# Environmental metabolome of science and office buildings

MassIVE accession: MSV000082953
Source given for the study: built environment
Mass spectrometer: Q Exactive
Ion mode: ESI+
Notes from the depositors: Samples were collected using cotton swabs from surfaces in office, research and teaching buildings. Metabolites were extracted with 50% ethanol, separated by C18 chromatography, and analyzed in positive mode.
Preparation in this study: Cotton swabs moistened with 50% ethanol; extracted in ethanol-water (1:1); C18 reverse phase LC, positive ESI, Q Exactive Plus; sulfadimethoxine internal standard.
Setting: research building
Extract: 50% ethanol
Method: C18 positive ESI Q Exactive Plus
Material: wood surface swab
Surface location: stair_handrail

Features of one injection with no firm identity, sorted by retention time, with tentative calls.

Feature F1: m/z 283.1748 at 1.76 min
m=89.0596 i=999 <C4H9O2+ (piece *CCOCCO)>; m=133.0858 i=436 <C6H13O3+ (piece *CCOCCOCCO)>; m=239.1487 i=140 <C10H23O6+ loss of C2H4O>; m=265.1417 i=108; m=201.0205 i=85; m=177.1117 i=81 <C8H17O4+ (piece *CCOCCOCCOCCO)>; m=219.0319 i=74; m=283.1752 i=63 <C12H27O7+ precursor>; m=81.0699 i=49 <C6H9+>; m=95.0855 i=49 <C7H11+>; m=99.0439 i=46 <C5H7O2+>; m=225.1100 i=46; m=242.0486 i=43; m=87.0439 i=41 <C4H7O2+>; m=69.0699 i=41 <C5H9+>; m=83.0854 i=35; m=107.0700 i=34; m=57.0700 i=33; m=109.1009 i=28; m=71.0854 i=28; m=107.0853 i=28; m=247.1320 i=28; m=95.0490 i=27; m=135.1165 i=26; m=205.1220 i=26; m=260.0305 i=25; m=73.0283 i=25; m=97.1012 i=24
ID: [M+H]+ of C12H26O7, probably Hexaethylene glycol, OCCOCCOCCOCCOCCOCCO. Likely class: Organooxygen compounds.
Ranked candidates for C12H26O7 [M+H]+: Hexaethylene glycol, OCCOCCOCCOCCOCCOCCO, p=0.87 | none of these, p=0.13

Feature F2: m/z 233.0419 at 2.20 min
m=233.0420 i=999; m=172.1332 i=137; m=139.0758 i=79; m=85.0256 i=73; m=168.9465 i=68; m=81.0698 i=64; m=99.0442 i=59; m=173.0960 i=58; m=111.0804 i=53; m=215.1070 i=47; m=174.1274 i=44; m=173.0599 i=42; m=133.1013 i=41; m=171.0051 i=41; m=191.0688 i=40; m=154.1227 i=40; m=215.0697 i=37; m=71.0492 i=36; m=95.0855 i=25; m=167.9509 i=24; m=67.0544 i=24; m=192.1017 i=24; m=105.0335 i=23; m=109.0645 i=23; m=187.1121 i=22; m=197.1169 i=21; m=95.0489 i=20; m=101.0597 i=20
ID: Fragments with one fitting formula: 109.0645 C7H9O+, 99.0442 C5H7O2+, 95.0489 C6H7O+, 81.0698 C6H9+, 71.0492 C4H7O+, 67.0544 C5H7+. No confident formula. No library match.

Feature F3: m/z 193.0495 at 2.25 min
m=193.0494 i=999 <C10H9O4+ precursor>; m=149.0232 i=891 <C8H5O3+ loss of C2H4O>; m=161.0595 i=102; m=133.0647 i=73; m=135.0803 i=68; m=59.0494 i=49; m=179.0338 i=46 <C9H7O4+ loss of CH2>; m=105.0698 i=44 <C8H9+ loss of C2O4>; m=169.9733 i=40; m=150.0263 i=37; m=133.1010 i=35; m=135.0440 i=25; m=111.9682 i=22; m=175.1116 i=21; m=129.9789 i=18
ID: Ion formula probably C10H9O4+.

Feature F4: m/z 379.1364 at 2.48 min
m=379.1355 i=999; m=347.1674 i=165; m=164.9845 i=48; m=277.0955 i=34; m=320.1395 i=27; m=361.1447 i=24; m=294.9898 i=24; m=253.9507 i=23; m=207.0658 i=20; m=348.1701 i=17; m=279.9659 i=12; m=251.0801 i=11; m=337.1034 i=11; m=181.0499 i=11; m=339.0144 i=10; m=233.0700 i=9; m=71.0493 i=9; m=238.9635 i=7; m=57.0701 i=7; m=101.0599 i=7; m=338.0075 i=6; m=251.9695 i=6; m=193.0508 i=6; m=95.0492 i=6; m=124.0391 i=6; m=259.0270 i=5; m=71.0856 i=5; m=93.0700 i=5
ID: Ion formula probably C17H24NaO8+. This ion alone may not settle the call.

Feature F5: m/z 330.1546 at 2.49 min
m=228.1592 i=999 <C12H22NO3+>; m=149.0232 i=392 <C8H5O3+>; m=193.0497 i=127; m=150.0266 i=118; m=89.0596 i=97 <C4H9O2+>; m=194.0530 i=76; m=133.0861 i=47 <C6H13O3+>; m=95.0857 i=39; m=169.0494 i=38; m=86.0964 i=36; m=107.0491 i=34; m=284.1801 i=34; m=151.0754 i=34; m=267.0863 i=33; m=123.0439 i=32; m=210.1492 i=32; m=99.0440 i=30
ID: Ion formula probably C15H24NO7+.

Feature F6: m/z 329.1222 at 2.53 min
m=149.0232 i=999 <C8H5O3+>; m=193.0495 i=387 <C10H9O4+>; m=89.0596 i=368 <C4H9O2+>; m=133.0859 i=256 <C6H13O3+>; m=283.1750 i=195; m=73.0284 i=176 <C3H5O2+>; m=118.0861 i=102; m=329.1201 i=90 <C15H21O8+ precursor>; m=311.1108 i=82; m=150.0261 i=75; m=177.1119 i=56 <C8H17O4+>; m=264.8733 i=50; m=71.0492 i=50 <C4H7O+>; m=134.0894 i=47; m=90.0630 i=46; m=103.0389 i=44 <C4H7O3+>; m=136.0756 i=39; m=311.1686 i=37; m=284.1779 i=35; m=70.0653 i=35; m=119.0897 i=34; m=101.0597 i=34; m=267.0858 i=33; m=116.1070 i=32; m=194.0527 i=32; m=211.0752 i=31; m=83.0490 i=31; m=282.8837 i=30
ID: Ion formula probably C15H21O8+.

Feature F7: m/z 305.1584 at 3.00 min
m=113.0596 i=999 <C6H9O2+>; m=175.0964 i=682 <C8H15O4+>; m=83.0854 i=630 <C6H11+>; m=75.0440 i=452 <C3H7O2+>; m=111.0804 i=406 <C7H11O+>; m=57.0338 i=405 <C3H5O+>; m=305.1599 i=291 <C14H25O7+ precursor>; m=215.1276 i=232 <C11H19O4+ loss of C3H6O3>; m=287.1486 i=228 <C14H23O6+ loss of H2O>; m=157.0858 i=160 <C8H13O3+>; m=231.1223 i=157 <C11H19O5+ loss of C3H6O2>; m=131.0702 i=121 <C6H11O3+>; m=55.0545 i=99 <C4H7+>; m=114.0630 i=97; m=69.0699 i=91 <C5H9+>; m=129.0910 i=87 <C7H13O2+>; m=213.1118 i=81 <C11H17O4+ loss of C3H8O3>; m=139.0753 i=71 <C8H11O2+>; m=155.0700 i=66 <C8H11O3+>; m=137.0596 i=55 <C8H9O2+>; m=139.0389 i=54 <C7H7O3+>; m=244.1544 i=51; m=216.1306 i=39; m=93.0698 i=33; m=95.0855 i=33; m=69.0334 i=32; m=173.0809 i=28; m=269.1367 i=26
ID: Ion formula probably C14H25O7+.

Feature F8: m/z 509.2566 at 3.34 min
m=509.2564 i=999 <C21H42NaO12+ precursor>; m=463.2513 i=13 <C20H40NaO10+ loss of CH2O2>; m=151.0388 i=10 <C8H7O3+>; m=451.2517 i=8 <C19H40NaO10+ loss of C2H2O2>
ID: C21H42NaO12+; most likely C21H42O12 as [M+Na]+. No structure assigned. Likely class: Carboxylic acids and derivatives. This ion alone may not settle the call.

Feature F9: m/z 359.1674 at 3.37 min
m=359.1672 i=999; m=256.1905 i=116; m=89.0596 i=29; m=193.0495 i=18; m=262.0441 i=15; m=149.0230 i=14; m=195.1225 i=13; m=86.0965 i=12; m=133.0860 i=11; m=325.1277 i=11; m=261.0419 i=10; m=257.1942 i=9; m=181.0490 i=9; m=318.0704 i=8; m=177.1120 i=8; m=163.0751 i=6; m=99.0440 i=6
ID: Fragments with one fitting formula: 133.0860 C6H13O3+, 89.0596 C4H9O2+, 86.0965 C5H12N+. No confident formula. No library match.

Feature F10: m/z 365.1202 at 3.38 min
m=217.1045 i=999 <C8H18NaO5+>; m=365.1199 i=913 <C16H22NaO8+ precursor>; m=218.1080 i=52
ID: Tentatively O=C(O)c1ccccc1C(=O)OCCOCCOCCOCCO (C16H22O8, [M+Na]+). Likely class: Benzene and substituted derivatives.
Ranked candidates for C16H22O8 [M+Na]+: O=C(O)c1ccccc1C(=O)OCCOCCOCCOCCO, p=0.57 | none of these, p=0.43

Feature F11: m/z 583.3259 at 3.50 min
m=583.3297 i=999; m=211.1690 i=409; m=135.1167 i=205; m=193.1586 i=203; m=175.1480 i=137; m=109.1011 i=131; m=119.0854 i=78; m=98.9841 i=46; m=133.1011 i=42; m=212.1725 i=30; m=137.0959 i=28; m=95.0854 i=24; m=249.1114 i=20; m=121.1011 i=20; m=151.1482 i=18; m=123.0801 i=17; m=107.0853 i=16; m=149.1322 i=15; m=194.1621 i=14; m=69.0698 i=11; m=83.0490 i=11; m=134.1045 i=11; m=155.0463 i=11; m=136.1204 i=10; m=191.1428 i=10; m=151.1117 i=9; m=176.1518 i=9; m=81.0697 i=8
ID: Ranked ion formulas (unconfirmed): C34H47O8+ (89% of fragment height). If C34H47O8+: main product ions: 249.1114 C14H17O4+, 211.1690 C13H23O2+, 193.1586 C13H21O+, 175.1480 C13H19+, 151.1482 C11H19+, 137.0959 C9H13O+, 135.1167 C10H15+, 133.1011 C10H13+, 123.0801 C8H11O+, 121.1011 C9H13+, 119.0854 C9H11+, 109.1011 C8H13+, 107.0853 C8H11+, 95.0854 C7H11+. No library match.

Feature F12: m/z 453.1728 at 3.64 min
m=305.1567 i=999 <C12H26NaO7+>; m=453.1737 i=890 <C20H30NaO10+ precursor>; m=306.1602 i=81; m=435.2806 i=22; m=89.0596 i=21
ID: C20H30NaO10+; most likely C20H30O10 as [M+Na]+. No structure assigned. This ion alone may not settle the call.

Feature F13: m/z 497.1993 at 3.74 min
m=497.1981 i=999 <C22H34NaO11+ precursor>; m=349.1828 i=976 <C14H30NaO8+>; m=151.0388 i=568 <C8H7O3+>; m=185.0807 i=89 <C9H13O4+>; m=169.0493 i=88 <C8H9O4+>; m=350.1862 i=83; m=295.0808 i=49 <C14H15O7+>; m=89.0596 i=45 <C4H9O2+>; m=107.0491 i=44 <C7H7O+>; m=87.0440 i=35; m=133.0859 i=29; m=152.0420 i=29; m=313.0913 i=23; m=153.0545 i=21; m=125.0596 i=21; m=275.0915 i=20
ID: C22H34NaO11+; most likely C22H34O11 as [M+Na]+. No structure assigned. This ion alone may not settle the call.

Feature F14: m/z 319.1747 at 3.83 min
m=301.1641 i=999 <C15H25O6+ loss of H2O>; m=189.1120 i=934 <C9H17O4+>; m=125.0960 i=827 <C8H13O+>; m=97.1011 i=523 <C7H13+>; m=245.1380 i=416 <C12H21O5+ loss of C3H6O2>; m=57.0337 i=350 <C3H5O+>; m=75.0440 i=301 <C3H7O2+>; m=113.0596 i=269 <C6H9O2+>; m=83.0854 i=169 <C6H11+>; m=107.0854 i=165 <C8H11+>; m=55.0545 i=127 <C4H7+>; m=171.1013 i=116 <C9H15O3+>; m=302.1675 i=111; m=131.0702 i=99 <C6H11O3+>; m=67.0543 i=97 <C5H7+>; m=109.1012 i=95 <C8H13+>; m=153.0909 i=95 <C9H13O2+>; m=81.0698 i=79 <C6H9+>; m=135.0804 i=77 <C9H11O+>; m=87.0440 i=68 <C4H7O2+>; m=227.1273 i=67 <C12H19O4+ loss of C3H8O3>; m=101.0596 i=67 <C5H9O2+>; m=143.1063 i=66 <C8H15O2+>; m=190.1157 i=60; m=69.0335 i=57 <C4H5O+>; m=83.0489 i=55 <C5H7O+>; m=201.1120 i=53 <C10H17O4+>; m=283.1527 i=53
ID: Ion formula probably C15H27O7+.

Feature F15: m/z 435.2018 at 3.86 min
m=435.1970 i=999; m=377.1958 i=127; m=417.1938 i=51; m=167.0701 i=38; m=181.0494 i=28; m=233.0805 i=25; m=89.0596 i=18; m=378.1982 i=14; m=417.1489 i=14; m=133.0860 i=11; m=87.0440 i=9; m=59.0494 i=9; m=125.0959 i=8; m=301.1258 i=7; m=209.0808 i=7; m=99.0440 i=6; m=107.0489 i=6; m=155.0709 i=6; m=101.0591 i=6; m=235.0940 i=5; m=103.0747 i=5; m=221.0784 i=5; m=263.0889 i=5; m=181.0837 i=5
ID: Fragments with one fitting formula: 133.0860 C6H13O3+, 125.0959 C8H13O+, 99.0440 C5H7O2+, 89.0596 C4H9O2+, 87.0440 C4H7O2+, 59.0494 C3H7O+. No confident formula. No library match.

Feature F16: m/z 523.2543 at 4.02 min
m=523.2516 i=999 <C27H39O10+ precursor>; m=465.2487 i=145 <C25H37O8+ loss of C2H2O2>; m=89.0597 i=42 <C4H9O2+>; m=505.2406 i=38; m=133.0858 i=28 <C6H13O3+>; m=466.2513 i=24; m=87.0439 i=23 <C4H7O2+>; m=137.0595 i=10 <C8H9O2+>; m=103.0385 i=10 <C4H7O3+>; m=59.0492 i=10 <C3H7O+>; m=193.0484 i=10; m=125.0954 i=9 <C8H13O+>; m=99.0438 i=8 <C5H7O2+>; m=73.0281 i=8 <C3H5O2+>; m=101.0591 i=8 <C5H9O2+>; m=177.1110 i=8 <C8H17O4+>; m=179.0687 i=7; m=506.2417 i=7; m=107.0854 i=6 <C8H11+>; m=111.0435 i=6 <C6H7O2+>; m=161.0591 i=6 <C10H9O2+>; m=181.0484 i=6; m=149.0228 i=6 <C8H5O3+>; m=95.0489 i=6; m=81.0697 i=6
ID: Ion formula probably C27H39O10+.
Ranked candidates for C27H38O10 [M+H]+: COCOc1cc(OC)cc2c1C(=O)OC(C)C(C)C=CC(O)C1OC(C)(C)OC1C(OCOC)C=C2, p=0.16 | none of these, p=0.84

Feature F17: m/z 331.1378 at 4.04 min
m=111.0440 i=999 <C6H7O2+>; m=101.0597 i=993 <C5H9O2+>; m=129.0545 i=859 <C6H9O3+>; m=147.0650 i=462 <C6H11O4+>; m=185.0808 i=295 <C9H13O4+>; m=83.0491 i=263 <C5H7O+>; m=203.0912 i=238 <C9H15O5+>; m=55.0551 i=189 <C4H7+>; m=315.0793 i=169; m=316.0827 i=97; m=149.0595 i=59 <C9H9O2+>; m=131.0491 i=53 <C9H7O+>; m=151.0388 i=48 <C8H7O3+>; m=269.0809 i=39; m=112.0474 i=34; m=130.0578 i=33; m=125.0961 i=33; m=271.0958 i=31; m=102.0630 i=29; m=59.0500 i=28; m=123.0803 i=27; m=137.0597 i=27; m=189.1118 i=26; m=125.0598 i=22; m=173.0955 i=21; m=313.1584 i=21; m=211.0755 i=20
ID: Ion formula probably C15H23O8+.

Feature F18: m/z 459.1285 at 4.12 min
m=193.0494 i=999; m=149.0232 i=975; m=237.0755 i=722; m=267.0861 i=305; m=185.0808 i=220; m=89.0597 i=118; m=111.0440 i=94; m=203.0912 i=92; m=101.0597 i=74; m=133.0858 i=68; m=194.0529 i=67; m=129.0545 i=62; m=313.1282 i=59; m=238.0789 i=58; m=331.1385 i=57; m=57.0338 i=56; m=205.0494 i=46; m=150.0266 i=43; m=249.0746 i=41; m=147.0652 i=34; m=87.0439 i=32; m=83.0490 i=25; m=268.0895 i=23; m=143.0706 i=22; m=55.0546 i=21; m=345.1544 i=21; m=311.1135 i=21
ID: Fragments with one fitting formula: 133.0858 C6H13O3+, 129.0545 C6H9O3+, 111.0440 C6H7O2+, 101.0597 C5H9O2+, 89.0597 C4H9O2+, 57.0338 C3H5O+. No confident formula. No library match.

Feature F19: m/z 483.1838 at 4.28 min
m=483.1832 i=999 <C21H32NaO11+ precursor>; m=89.0596 i=138 <C4H9O2+>; m=353.1207 i=134 <C15H22NaO8+>; m=337.1253 i=132 <C15H22NaO7+>; m=319.1146 i=122 <C15H20NaO6+>; m=133.0858 i=82 <C6H13O3+>; m=169.0467 i=64 <C6H10NaO4+>; m=87.0440 i=63 <C4H7O2+>; m=73.0283 i=44 <C3H5O2+>; m=185.0805 i=43 <C9H13O4+>; m=215.1272 i=38 <C11H19O4+>; m=111.0440 i=34 <C6H7O2+>; m=123.0417 i=33 <C5H8NaO2+>; m=177.1125 i=27 <C8H17O4+>; m=153.0518 i=27 <C6H10NaO3+>; m=267.1202 i=26 <C12H20NaO5+>; m=103.0389 i=24 <C4H7O3+>; m=67.0543 i=24 <C5H7+>; m=102.0678 i=23; m=137.0592 i=23 <C8H9O2+>; m=99.0439 i=22 <C5H7O2+>; m=129.0543 i=21 <C6H9O3+>; m=80.0544 i=21; m=113.0594 i=21 <C6H9O2+>; m=167.0690 i=21; m=315.1441 i=19 <C15H23O7+>; m=101.0594 i=19 <C5H9O2+>; m=125.0958 i=19 <C8H13O+>
ID: Ion formula probably C21H32NaO11+. This ion alone may not settle the call.
